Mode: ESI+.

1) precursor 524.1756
TRACE, ≤ 4 % at m/z 171.043 [C11H7O2+] 160.076 [C10H10NO+] 121.065 [C8H9O+] 187.076 [C12H11O2+].
MINOR, 4–15 % at m/z 129.070 [C10H9+] 147.080 [C10H11O+] 127.039 [C6H7O3+] 175.075 [C11H11O2+] 159.081 [C11H11O+] 145.065 [C10H9O+] 410.144 [C19H24NO9+] 109.029 [C6H5O2+] 81.034 [C5H5O+] 55.019 [C3H3O+] 103.055 [C8H7+] 84.081 [C5H10N+] 131.085 [C10H11+] 248.092 [C13H14NO4+] 122.060 [C7H8NO+] 161.060 [C10H9O2+] 174.091 [C11H12NO+] 184.075 [C12H10NO+] 91.055 [C7H7+] 231.066 [C13H11O4+] 101.024 [C4H5O3+] 99.044 [C5H7O2+].
MAJOR, 15–50 % at m/z 85.029 [C4H5O2+] 97.029 [C5H5O2+] 69.034 [C4H5O+] 185.060 [C12H9O2+] 203.070 [C12H11O3+] 157.065 [C11H9O+] 230.081 [C13H12NO3+] 115.039 [C5H7O3+] 202.086 [C12H12NO2+].
DOMINANT, > 50 % at m/z 524.175 [C24H30NO12+ (precursor)].
What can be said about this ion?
Tentative composition C24H30NO12+. Energy setting: 27.5.

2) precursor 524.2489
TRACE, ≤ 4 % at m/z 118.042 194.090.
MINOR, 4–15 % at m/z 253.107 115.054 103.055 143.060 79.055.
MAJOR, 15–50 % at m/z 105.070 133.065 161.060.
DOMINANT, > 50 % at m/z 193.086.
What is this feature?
Ranked ion formulas (unconfirmed): C26H38NO10+ (91% of fragment height). The first would be C26H34O10 as [M+NH4]+. Assuming C26H38NO10+: peaks explained: 253.107 C13H17O5+, 193.086 C11H13O3+, 161.060 C10H9O2+, 133.065 C9H9O+, 115.054 C9H7+, 105.070 C8H9+, 103.055 C8H7+, 79.055 C6H7+. Energy setting: 27.5.

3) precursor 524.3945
MINOR, 4–15 % at m/z 57.034 [C3H5O+] 466.884 490.355 55.055 [C4H7+].
MAJOR, 15–50 % at m/z 95.086 [C7H11+] 489.354 81.070 [C6H9+] 93.070 [C7H9+] 173.117 [C9H17O3+] 79.055 [C6H7+] 170.117 [C9H16NO2+].
DOMINANT, > 50 % at m/z 67.055 [C5H7+] 335.257 229.143 109.101 [C8H13+].
What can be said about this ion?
Tentative composition C30H54NO6+. Energy setting: 27.5.

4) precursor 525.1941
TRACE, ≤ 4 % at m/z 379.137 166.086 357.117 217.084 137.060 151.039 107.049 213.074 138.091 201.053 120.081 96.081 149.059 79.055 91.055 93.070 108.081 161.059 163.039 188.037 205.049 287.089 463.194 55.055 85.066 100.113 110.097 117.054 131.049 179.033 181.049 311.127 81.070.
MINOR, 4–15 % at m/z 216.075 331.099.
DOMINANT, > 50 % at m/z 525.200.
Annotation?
Neutral losses: C6H10O4 to 379.137. Small ions: 138.091 C8H12NO+, 120.081 C8H10N+, 117.054 C5H9O3+, 110.097 C7H12N+, 108.081 C7H10N+, 107.049 C7H7O+, 100.113 C6H14N+, 96.081 C6H10N+, 93.070 C7H9+, 91.055 C7H7+, 81.070 C6H9+, 79.055 C6H7+. Energy setting: 27.5.

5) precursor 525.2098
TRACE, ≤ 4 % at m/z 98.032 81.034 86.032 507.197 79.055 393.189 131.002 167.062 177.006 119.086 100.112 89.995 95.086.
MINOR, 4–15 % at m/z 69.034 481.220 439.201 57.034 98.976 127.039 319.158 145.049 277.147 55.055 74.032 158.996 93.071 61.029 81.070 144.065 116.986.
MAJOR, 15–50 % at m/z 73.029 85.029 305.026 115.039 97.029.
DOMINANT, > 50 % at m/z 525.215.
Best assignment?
Neutral losses: CO2 to 481.220. Small ions: 144.065 C6H10NO3+, 119.086 C9H11+, 115.039 C5H7O3+, 100.112 C6H14N+, 97.029 C5H5O2+, 95.086 C7H11+, 93.071 C7H9+, 85.029 C4H5O2+, 81.070 C6H9+, 79.055 C6H7+, 73.029 C3H5O2+, 69.034 C4H5O+, 61.029 C2H5O2+, 57.034 C3H5O+, 55.055 C4H7+. Energy setting: 27.5.

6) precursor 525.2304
TRACE, ≤ 4 % at m/z 393.187 [C19H30NaO7+] 333.078 [C11H18NaO10+] 275.074 [C9H16NaO8+] 317.082.
MINOR, 4–15 % at m/z 335.094 [C11H20NaO10+].
DOMINANT, > 50 % at m/z 525.230 [C24H38NaO11+ (precursor)].
What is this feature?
C24H38NaO11+; most likely C24H38O11 as [M+Na]+. No structure assigned. Energy setting: 27.5.
Structure candidates for C24H38O11 [M+Na]+, most likely first: CC1=C(C=CC(C)OC2OC(COC3OCC(O)C(O)C3O)C(O)C(O)C2O)C(C)(C)CC(=O)C1, p=0.15; CC1=CC(=O)CC(C)(C)C1C=CC(C)OC1OC(COC2OC(CO)C(O)C2O)C(O)C(O)C1O, p=0.04; CC(=O)C=CC1=C(C)CC(OC2OC(COC3OCC(O)(CO)C3O)C(O)C(O)C2O)CC1(C)C, p=0.03; none of these, p=0.78

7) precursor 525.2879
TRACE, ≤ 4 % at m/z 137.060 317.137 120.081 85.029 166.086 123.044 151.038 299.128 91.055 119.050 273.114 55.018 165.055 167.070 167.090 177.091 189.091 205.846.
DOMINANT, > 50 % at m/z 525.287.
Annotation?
Small ions: 123.044 C7H7O2+, 120.081 C8H10N+, 91.055 C7H7+, 85.029 C4H5O2+, 55.018 C3H3O+. Energy setting: 27.5.

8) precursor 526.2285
MINOR, 4–15 % at m/z 149.059 [C9H9O2+] 213.091 [C14H13O2+] 239.106 [C16H15O2+] 163.075 [C10H11O2+] 195.080 [C14H11O+] 91.055 [C7H7+] 239.070 [C15H11O3+] 184.073 135.044 [C8H7O2+] 151.076 [C9H11O2+] 119.049 [C8H7O+] 147.044 [C9H7O2+] 175.075 [C11H11O2+] 167.085 [C13H11+] 221.096 [C16H13O+] 62.061 69.034 [C4H5O+] 157.065 [C11H9O+] 161.060 [C10H9O2+] 253.087 [C16H13O3+] 129.070 [C10H9+] 267.102 [C17H15O3+] 211.075 [C14H11O2+] 97.029 [C5H5O2+] 221.060 [C15H9O2+].
MAJOR, 15–50 % at m/z 299.127 [C18H19O4+] 273.112 [C16H17O4+] 123.044 [C7H7O2+] 189.091 [C12H13O2+] 526.224 [C25H36NO11+ (precursor)] 271.096 [C16H15O4+] 85.029 [C4H5O2+] 241.086 [C15H13O3+] 86.097.
DOMINANT, > 50 % at m/z 317.138 [C18H21O5+] 137.060 [C8H9O2+].
What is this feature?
Tentatively 4,7'-Epoxy-3'-methoxy-4',5,9,9'-lignanetetrol 9'-glucoside, COc1cc(C2Oc3c(O)cc(CCCO)cc3C2COC2OC(CO)C(O)C(O)C2O)ccc1O or a related isomer (C25H32O11, [M+NH4]+). Likely class: 2-arylbenzofuran flavonoids. Energy setting: 27.5.

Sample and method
Species named by the depositors: Clematis chinensis
Mass spectrometer: Q Exactive
Dataset: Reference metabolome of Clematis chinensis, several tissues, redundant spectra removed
